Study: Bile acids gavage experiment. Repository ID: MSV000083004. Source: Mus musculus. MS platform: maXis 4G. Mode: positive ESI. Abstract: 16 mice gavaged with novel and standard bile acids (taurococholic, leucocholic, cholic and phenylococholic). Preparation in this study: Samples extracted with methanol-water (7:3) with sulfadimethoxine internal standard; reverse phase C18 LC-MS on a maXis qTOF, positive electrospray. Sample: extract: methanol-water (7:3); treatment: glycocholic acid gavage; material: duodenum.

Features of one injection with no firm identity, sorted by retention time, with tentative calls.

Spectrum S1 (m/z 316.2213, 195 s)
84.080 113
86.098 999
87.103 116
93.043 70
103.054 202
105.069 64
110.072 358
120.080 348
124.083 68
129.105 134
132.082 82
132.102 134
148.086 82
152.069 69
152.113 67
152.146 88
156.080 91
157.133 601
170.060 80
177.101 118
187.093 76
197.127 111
Ion formula probably C15H30N3O4+. A better scan would help confirm this. Estimated probability 0.73.
Peak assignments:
84.080: C5H10N+
103.054: C8H7+
105.069: C8H9+
120.080: C8H10N+
132.102: C6H14NO2+
156.080: C11H10N+
157.133: C8H17N2O+
170.060: C11H8NO+

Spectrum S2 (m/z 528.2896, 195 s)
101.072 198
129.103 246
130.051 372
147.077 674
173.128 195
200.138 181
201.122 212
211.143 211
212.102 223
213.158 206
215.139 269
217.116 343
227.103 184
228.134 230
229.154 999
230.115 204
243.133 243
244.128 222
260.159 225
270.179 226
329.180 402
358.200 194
Small ions: 147.077 C5H11N2O3+.

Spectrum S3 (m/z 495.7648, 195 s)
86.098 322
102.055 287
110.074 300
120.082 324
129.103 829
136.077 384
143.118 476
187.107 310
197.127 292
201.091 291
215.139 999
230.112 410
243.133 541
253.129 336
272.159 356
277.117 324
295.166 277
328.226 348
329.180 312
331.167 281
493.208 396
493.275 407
Small ions: 129.103 C6H13N2O+, 120.082 C8H10N+, 102.055 C4H8NO2+. Commonly read as 120.082 (phenylalanine immonium), though other structures fit.

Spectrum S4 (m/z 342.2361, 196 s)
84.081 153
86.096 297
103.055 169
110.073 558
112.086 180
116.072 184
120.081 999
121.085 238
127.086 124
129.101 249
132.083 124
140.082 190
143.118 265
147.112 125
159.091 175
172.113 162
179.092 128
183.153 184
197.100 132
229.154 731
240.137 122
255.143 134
Ion formula probably C17H32N3O4+. A better scan would help confirm this. Estimated probability 0.89.
Chance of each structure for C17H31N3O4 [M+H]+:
diprotin A, CCC(C)C(N)C(=O)N1CCCC1C(=O)NC(C(=O)O)C(C)CC 0.17
Ile-Leu-Pro, CCC(C)C(N)C(=O)NC(CC(C)C)C(=O)N1CCCC1C(=O)O 0.04
Leu-Pro-Ile, CCC(C)C(NC(=O)C1CCCN1C(=O)C(N)CC(C)C)C(=O)O 0.04
Leu-Leu-Pro, CC(C)CC(N)C(=O)NC(CC(C)C)C(=O)N1CCCC1C(=O)O 0.04
Ile-Pro-Leu, CCC(C)C(N)C(=O)N1CCCC1C(=O)NC(CC(C)C)C(=O)O 0.04
not listed 0.67
Peak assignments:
84.081: C5H10N+
86.096: C5H12N+
112.086: C5H10N3+
120.081: C8H10N+
127.086: C6H11N2O+
140.082: C6H10N3O+
143.118: C7H15N2O+
147.112: C6H15N2O2+
159.091: C10H11N2+
229.154: C11H21N2O3+
240.137: C13H20O4+•

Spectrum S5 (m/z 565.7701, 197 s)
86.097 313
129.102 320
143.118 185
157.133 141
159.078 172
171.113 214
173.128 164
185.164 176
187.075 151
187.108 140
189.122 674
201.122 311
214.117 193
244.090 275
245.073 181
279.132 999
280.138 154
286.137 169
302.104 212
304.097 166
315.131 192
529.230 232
Small ions: 143.118 C7H15N2O+, 129.102 C6H13N2O+, 86.097 C5H12N+. Commonly read as 86.097 (leucine or isoleucine immonium), though other structures fit.

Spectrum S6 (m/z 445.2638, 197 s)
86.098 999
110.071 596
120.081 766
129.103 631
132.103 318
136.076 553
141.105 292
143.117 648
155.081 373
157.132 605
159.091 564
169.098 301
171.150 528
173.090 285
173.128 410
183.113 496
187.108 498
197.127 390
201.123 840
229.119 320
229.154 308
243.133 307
Likely formula C20H36N4O7 ([M+H]+, ion C20H37N4O7+). A better scan would help confirm this. Estimated probability 0.78.
Peak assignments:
110.071: C5H8N3+
120.081: C8H10N+
129.103: C6H13N2O+
132.103: C6H14NO2+
136.076: C8H10NO+
143.117: C7H15N2O+
155.081: C7H11N2O2+
159.091: C10H11N2+
169.098: C8H13N2O2+
173.128: C8H17N2O2+
183.113: C9H15N2O2+
187.108: C8H15N2O3+
201.123: C9H17N2O3+
229.119: C10H17N2O4+
229.154: C11H21N2O3+
243.133: C11H19N2O4+

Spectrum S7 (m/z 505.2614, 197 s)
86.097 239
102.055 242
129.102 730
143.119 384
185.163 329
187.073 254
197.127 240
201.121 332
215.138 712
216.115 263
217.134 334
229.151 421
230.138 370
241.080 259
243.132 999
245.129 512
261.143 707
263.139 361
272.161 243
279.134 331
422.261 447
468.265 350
Small ions: 143.119 C7H15N2O+, 102.055 C4H8NO2+.

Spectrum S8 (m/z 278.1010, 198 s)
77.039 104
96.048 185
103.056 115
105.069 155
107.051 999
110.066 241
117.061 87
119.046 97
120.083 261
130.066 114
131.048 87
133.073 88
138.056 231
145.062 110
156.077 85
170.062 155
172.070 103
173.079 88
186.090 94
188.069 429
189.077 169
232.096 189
Ion formula probably C14H16NO5+. Some main peaks are unassigned, so the spectrum may be mixed.
